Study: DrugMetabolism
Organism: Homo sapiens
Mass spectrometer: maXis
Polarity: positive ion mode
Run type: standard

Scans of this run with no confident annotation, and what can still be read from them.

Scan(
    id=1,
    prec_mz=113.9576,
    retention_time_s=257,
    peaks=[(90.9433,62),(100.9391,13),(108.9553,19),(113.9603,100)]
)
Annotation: Reads as inorganic or metal-containing ion. A better scan would help confirm this.

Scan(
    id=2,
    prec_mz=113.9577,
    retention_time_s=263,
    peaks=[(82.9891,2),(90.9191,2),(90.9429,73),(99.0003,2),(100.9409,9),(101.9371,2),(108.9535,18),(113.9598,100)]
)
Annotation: Reads as inorganic or metal-containing ion. A better scan would help confirm this.

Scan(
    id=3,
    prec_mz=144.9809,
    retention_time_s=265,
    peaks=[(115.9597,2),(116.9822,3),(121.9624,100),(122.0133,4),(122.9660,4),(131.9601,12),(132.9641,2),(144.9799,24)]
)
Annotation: Reads as inorganic or metal-containing ion. A better scan would help confirm this.

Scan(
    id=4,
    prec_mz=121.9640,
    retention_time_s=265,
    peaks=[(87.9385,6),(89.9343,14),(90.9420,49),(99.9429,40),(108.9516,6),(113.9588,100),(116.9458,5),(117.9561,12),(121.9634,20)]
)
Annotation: Reads as inorganic or metal-containing ion.

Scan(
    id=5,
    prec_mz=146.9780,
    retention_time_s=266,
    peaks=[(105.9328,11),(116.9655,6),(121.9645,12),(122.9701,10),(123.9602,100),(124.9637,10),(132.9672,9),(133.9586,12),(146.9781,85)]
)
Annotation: Reads as inorganic or metal-containing ion.

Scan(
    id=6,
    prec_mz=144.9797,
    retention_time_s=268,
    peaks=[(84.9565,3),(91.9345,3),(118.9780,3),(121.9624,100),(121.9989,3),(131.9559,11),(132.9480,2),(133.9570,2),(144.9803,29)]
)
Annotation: Reads as inorganic or metal-containing ion. A better scan would help confirm this.

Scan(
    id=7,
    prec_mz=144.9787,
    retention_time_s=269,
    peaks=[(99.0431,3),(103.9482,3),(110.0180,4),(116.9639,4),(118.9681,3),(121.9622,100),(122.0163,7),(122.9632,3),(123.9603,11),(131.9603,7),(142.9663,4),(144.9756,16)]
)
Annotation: Reads as inorganic or metal-containing ion.

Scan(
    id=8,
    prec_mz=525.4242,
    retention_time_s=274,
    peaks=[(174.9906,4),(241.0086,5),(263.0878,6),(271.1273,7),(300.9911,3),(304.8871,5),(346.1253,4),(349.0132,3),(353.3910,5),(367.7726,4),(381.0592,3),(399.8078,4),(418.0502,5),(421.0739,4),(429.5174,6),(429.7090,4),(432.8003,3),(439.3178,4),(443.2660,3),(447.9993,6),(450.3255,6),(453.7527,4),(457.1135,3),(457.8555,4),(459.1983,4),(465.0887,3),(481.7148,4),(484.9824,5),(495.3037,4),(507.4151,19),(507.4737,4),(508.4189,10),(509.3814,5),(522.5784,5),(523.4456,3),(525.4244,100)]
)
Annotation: Precursor loses H2O to 507.4151. Ranked ion formulas (unconfirmed): C30H57N2O5+, score 0.31.

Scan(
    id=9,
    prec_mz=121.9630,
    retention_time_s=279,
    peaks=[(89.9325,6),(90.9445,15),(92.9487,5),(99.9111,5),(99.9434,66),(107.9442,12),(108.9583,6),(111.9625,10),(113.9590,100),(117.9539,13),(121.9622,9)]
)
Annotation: Reads as inorganic or metal-containing ion.

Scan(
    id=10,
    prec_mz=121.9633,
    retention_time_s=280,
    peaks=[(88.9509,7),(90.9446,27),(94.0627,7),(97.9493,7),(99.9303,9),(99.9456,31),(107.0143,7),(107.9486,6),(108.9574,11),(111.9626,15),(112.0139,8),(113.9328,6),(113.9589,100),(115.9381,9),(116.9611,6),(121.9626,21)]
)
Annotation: Reads as inorganic or metal-containing ion.

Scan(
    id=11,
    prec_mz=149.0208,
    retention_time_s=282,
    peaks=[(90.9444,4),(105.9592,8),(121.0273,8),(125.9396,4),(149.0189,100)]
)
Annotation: Tentative composition C6H6NaO3+. A better scan would help confirm this.

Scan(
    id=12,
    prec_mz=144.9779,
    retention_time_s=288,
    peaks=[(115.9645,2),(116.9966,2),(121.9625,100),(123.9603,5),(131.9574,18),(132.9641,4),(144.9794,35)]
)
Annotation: Reads as inorganic or metal-containing ion.

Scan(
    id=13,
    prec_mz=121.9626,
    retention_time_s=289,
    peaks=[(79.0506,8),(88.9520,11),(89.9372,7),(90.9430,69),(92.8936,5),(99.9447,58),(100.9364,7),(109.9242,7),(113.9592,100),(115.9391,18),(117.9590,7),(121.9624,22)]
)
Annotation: Reads as inorganic or metal-containing ion.

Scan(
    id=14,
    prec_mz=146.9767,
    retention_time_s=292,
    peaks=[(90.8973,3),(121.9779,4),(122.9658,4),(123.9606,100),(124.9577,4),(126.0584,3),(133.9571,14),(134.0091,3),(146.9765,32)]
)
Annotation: Reads as inorganic or metal-containing ion.

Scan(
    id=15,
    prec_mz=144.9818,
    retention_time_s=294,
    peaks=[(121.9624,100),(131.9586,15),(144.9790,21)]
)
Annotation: Reads as inorganic or metal-containing ion.

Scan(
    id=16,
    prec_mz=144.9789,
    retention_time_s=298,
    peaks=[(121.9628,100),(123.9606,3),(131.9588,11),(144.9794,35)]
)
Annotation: Reads as inorganic or metal-containing ion. A better scan would help confirm this.
